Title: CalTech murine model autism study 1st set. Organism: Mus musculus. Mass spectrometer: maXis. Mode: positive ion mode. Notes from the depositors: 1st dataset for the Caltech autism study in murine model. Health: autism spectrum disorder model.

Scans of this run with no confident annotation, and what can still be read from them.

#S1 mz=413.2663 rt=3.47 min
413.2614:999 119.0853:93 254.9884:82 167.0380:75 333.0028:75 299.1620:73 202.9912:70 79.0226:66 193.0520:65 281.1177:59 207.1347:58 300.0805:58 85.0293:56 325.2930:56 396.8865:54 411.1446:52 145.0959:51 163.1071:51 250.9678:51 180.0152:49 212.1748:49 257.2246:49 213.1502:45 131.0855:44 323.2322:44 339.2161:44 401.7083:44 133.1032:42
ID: Composition C24H38NaO4+; not identified further. This ion alone may not settle the call.

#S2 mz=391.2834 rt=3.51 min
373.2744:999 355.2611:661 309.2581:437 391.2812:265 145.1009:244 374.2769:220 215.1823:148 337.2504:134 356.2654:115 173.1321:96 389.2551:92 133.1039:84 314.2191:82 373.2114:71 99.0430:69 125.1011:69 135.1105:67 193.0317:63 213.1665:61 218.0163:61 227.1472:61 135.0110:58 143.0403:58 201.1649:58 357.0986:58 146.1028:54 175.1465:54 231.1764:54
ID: [M+H]+ of C24H38O4; probably 12-Ketolithocholic acid, CC(CCC(=O)O)C1CCC2C3CCC4CC(O)CCC4(C)C3CC(=O)C12C or a near isomer. Likely class: Steroids and steroid derivatives. Confidence 0.80.
Structure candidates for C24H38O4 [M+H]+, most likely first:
- 12-Ketolithocholic acid, CC(CCC(=O)O)C1CCC2C3CCC4CC(O)CCC4(C)C3CC(=O)C12C 28%
- CC(CCC(=O)O)C1CCC2C3CCC4CCCCC4(C)C3C(=O)C(O)C12C 7%
- 3beta-Hydroxy-11-oxo-5beta-cholan-24-oic Acid, CC(CCC(=O)O)C1CCC2C3CCC4CC(O)CCC4(C)C3C(=O)CC12C 4%
- 3a,7k-chenodeoxy-cholic-acid, CC(CCC(=O)O)C1CCC2C3C(=O)CC4CC(O)CCC4(C)C3CCC12C 4%
- 7beta-Hydroxy-12-oxo-5beta-cholan-24-oic Acid, CC(CCC(=O)O)C1CCC2C3C(O)CC4CCCCC4(C)C3CC(=O)C12C 4%
- something else 53%
Peak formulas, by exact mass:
- m/z 391.2812 precursor
- m/z 373.2744 C24H37O3+ loss of H2O
- m/z 355.2611 C24H35O2+ loss of 2 H2O
- m/z 337.2504 C24H33O+ loss of 3 H2O
- m/z 309.2581 C23H33+ loss of CH6O4
- m/z 175.1465 C13H19+
- m/z 173.1321 C13H17+
- m/z 145.1009 C11H13+
- m/z 99.0430 C5H7O2+

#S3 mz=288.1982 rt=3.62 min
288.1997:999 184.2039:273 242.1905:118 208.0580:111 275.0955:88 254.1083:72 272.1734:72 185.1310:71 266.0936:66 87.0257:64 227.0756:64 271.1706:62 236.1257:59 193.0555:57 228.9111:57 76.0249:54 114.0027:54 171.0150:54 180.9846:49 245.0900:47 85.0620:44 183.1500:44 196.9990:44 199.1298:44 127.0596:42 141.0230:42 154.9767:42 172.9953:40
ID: Ion formula probably C15H30NO2S+.

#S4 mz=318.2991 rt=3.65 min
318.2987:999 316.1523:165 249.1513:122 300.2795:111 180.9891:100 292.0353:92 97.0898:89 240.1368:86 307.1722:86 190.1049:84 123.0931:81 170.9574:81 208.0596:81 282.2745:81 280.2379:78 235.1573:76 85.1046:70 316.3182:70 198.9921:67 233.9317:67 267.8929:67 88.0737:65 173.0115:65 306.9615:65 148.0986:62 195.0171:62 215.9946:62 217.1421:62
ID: Ion formula probably C18H40NO3+.

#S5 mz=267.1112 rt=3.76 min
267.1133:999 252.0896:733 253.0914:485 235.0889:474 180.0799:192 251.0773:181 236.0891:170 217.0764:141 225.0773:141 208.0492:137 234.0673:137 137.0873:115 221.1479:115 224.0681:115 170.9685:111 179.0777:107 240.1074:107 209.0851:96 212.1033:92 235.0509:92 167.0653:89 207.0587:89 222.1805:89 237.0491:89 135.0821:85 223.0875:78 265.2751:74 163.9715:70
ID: Ion C16H15N2O2+, likely [M+H]+ of C16H14N2O2; structure open.

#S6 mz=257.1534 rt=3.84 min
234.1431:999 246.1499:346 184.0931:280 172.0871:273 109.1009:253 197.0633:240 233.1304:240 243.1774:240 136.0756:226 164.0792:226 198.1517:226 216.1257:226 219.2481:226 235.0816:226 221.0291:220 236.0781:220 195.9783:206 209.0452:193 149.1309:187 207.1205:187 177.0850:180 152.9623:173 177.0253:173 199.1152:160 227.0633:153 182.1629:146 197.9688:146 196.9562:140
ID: By mass alone: 109.1009 C8H13+. No formula scored well. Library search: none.

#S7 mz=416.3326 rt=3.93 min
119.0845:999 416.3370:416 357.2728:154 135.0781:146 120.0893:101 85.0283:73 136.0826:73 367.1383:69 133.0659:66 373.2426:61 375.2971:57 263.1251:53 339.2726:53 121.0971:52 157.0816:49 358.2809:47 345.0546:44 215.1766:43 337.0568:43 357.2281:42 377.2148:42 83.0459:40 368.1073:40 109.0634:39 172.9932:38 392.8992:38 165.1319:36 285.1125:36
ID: By mass alone: 119.0845 C9H11+, 85.0283 C4H5O2+. No formula scored well. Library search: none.

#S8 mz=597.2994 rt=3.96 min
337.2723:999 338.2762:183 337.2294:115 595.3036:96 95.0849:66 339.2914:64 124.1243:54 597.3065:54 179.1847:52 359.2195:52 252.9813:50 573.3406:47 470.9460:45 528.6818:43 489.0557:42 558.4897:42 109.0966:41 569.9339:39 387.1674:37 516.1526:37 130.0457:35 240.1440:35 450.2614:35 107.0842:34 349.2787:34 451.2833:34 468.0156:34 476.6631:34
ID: Tentatively the lipid LPI 18:2 (C27H49O12P, [M+H]+). Confidence 0.62.
Peak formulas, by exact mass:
- m/z 359.2195 C15H36O7P+
- m/z 337.2723 C21H37O3+
- m/z 95.0849 C7H11+

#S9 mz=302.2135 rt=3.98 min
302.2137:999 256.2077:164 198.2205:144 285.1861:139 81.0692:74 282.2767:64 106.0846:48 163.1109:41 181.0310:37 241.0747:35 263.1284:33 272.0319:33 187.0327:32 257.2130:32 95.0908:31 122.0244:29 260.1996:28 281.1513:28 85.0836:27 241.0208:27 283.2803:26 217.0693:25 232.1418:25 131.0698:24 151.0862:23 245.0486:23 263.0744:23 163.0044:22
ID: Precursor loses NH3 to 285.1861, CH2O2 to 256.2077. By mass alone: 81.0692 C6H9+. Candidate ion formulas, none certain: C16H32NO2S+ 0.09. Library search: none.

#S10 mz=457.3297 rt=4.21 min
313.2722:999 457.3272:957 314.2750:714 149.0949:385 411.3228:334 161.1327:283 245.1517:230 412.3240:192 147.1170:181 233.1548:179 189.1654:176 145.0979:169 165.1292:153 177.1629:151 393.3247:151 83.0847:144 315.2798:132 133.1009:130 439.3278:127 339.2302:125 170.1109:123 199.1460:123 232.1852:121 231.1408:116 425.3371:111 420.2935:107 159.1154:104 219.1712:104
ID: Ion formula probably C29H45O4+. Confidence 0.84.
Peak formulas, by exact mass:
- m/z 457.3272 precursor
- m/z 411.3228 C28H43O2+ loss of CH2O2
- m/z 339.2302 C23H31O2+
- m/z 313.2722 C19H37O3+
- m/z 245.1517 C16H21O2+
- m/z 199.1460 C15H19+
- m/z 177.1629 C13H21+
- m/z 161.1327 C12H17+
- m/z 159.1154 C12H15+
- m/z 149.0949 C10H13O+
- m/z 147.1170 C11H15+
- m/z 133.1009 C10H13+
- m/z 83.0847 C6H11+

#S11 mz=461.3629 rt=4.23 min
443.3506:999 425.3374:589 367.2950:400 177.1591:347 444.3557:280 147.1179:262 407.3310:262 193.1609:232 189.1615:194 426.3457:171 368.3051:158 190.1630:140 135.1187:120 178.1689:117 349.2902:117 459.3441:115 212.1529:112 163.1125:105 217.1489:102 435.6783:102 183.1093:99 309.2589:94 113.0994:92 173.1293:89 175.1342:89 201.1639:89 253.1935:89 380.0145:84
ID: Precursor loses H2O to 443.3506, 3 H2O to 407.3310. No formula scored well. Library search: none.

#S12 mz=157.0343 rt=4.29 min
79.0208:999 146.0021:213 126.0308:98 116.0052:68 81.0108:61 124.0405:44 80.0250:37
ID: Ion formula probably C4H13O2S2+. Confidence 0.89.
Peak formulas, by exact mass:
- m/z 79.0208 C2H7OS+ loss of C2H6OS

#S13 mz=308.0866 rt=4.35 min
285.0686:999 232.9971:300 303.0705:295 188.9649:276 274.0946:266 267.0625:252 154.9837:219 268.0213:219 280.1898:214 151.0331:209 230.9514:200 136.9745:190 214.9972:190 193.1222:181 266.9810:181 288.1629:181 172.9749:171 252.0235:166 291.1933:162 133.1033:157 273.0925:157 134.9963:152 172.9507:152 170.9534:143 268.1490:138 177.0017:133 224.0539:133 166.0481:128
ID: Precursor loses C4H8 to 252.0235. No formula scored well. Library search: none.

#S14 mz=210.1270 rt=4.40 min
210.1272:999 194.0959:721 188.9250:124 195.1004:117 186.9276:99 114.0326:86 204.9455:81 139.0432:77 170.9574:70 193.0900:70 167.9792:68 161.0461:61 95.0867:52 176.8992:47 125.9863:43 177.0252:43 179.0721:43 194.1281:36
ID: Ion C15H16N+, likely [M+H]+ of C15H15N; structure open. Confidence 0.84.
Structure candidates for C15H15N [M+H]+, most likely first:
- 1,1,2-Trimethyl-1H-benzo[e]indole, CC1=Nc2ccc3ccccc3c2C1(C)C 40%
- something else 60%
Peak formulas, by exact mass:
- m/z 210.1272 precursor
- m/z 194.0959 C14H12N+ loss of CH4

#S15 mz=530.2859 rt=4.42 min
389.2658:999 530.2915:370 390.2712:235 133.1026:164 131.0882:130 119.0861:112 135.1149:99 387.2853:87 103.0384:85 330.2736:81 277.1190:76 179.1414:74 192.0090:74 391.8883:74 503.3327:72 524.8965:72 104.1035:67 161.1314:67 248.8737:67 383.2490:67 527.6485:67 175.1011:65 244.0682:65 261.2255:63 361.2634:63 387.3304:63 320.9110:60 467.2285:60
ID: Ion formula probably C26H45NO8P+. Likely class: Glycerophospholipids. Confidence 0.83.
Peak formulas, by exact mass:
- m/z 530.2915 precursor
- m/z 389.2658 C24H37O4+
- m/z 387.2853 C25H39O3+
- m/z 277.1190 C12H22O5P+
- m/z 179.1414 C12H19O+
- m/z 161.1314 C12H17+
- m/z 119.0861 C9H11+
- m/z 103.0384 C4H7O3+

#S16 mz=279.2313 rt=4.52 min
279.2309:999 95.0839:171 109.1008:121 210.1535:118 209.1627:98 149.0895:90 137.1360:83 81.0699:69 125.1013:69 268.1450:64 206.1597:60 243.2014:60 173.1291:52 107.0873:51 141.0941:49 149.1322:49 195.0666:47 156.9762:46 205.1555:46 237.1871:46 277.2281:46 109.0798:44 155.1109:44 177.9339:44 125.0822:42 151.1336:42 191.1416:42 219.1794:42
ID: Composition C18H31O2+; not identified further.

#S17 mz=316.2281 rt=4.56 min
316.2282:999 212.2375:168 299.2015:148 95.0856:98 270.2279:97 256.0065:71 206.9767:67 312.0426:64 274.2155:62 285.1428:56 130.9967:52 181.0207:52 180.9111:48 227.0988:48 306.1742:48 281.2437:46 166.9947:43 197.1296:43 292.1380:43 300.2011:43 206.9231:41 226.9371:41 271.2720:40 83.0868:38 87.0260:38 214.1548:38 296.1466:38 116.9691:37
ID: Precursor loses NH3 to 299.2015. By mass alone: 95.0856 C7H11+. No formula scored well. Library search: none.

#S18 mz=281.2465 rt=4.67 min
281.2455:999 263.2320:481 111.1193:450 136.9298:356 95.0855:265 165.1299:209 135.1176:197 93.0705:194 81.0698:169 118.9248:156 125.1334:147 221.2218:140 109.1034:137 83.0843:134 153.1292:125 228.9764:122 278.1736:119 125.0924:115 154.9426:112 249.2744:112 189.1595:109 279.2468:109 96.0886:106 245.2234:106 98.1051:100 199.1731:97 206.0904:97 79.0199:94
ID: Composition C18H33O2+; not identified further.

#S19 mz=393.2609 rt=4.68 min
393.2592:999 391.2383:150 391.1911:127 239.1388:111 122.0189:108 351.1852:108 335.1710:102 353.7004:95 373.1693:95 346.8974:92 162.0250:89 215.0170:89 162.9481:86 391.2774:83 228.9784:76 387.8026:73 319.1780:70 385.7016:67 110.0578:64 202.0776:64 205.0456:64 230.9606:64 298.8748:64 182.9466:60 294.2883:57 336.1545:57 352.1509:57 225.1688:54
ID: Ion formula probably C23H37O5+. A better scan would help confirm this.
